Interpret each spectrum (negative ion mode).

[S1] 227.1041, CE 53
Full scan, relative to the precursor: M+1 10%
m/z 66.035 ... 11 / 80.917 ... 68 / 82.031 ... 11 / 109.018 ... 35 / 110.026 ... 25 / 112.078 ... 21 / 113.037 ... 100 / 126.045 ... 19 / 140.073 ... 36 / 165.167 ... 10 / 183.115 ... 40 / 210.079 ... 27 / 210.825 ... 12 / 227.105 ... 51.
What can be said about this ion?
Ion formula probably C10H15N2O4-. The call may need more than this one scan. Retention time: 7.6 min.
Structure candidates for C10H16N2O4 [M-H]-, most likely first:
  Pyroglutamylvaline, CC(C)C(NC(=O)C1CCC(=O)N1)C(=O)O (50%)
  2-[(5-oxopyrrolidine-2-carbonyl)amino]pentanoic acid, CCCC(NC(=O)C1CCC(=O)N1)C(=O)O (3%)
  something else (47%)
Fragment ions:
  m/z 66.035 C4H4N-
  m/z 82.031 C4H4NO-
  m/z 109.018 C5H3NO2-•
  m/z 110.026 C5H4NO2-
  m/z 112.078 C6H10NO-
  m/z 126.045 C5H6N2O2-•
  m/z 140.073 C7H10NO2- (loss of C3H5NO2)
  m/z 183.115 C9H15N2O2- (loss of CO2)
  m/z 210.079 C10H12NO4- (loss of NH3)
  m/z 227.105 C10H15N2O4- (precursor)

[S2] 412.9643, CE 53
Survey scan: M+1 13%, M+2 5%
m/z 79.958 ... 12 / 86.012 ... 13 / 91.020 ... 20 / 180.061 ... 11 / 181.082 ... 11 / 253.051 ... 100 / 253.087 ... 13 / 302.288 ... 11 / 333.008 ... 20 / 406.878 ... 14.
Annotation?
The ion is C15H9O10S2-. Some main peaks are unassigned, so the spectrum may be mixed. Retention time: 7.5 min.

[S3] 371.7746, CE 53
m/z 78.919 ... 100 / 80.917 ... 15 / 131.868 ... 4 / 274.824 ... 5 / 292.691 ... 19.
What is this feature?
Likely inorganic or metal-containing ion. The spectrum may be mixed. Retention time: 7.7 min.

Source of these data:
Species: Rattus norvegicus
Mass spectrometer: Thermo Q Exactive Orbitrap
Time: 3 weeks treatment
Treatment: fluoxetine
Dose: 15 mg/kg/day
Health: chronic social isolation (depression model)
Material: serum
This injection: group: Chronic social isolation
Title: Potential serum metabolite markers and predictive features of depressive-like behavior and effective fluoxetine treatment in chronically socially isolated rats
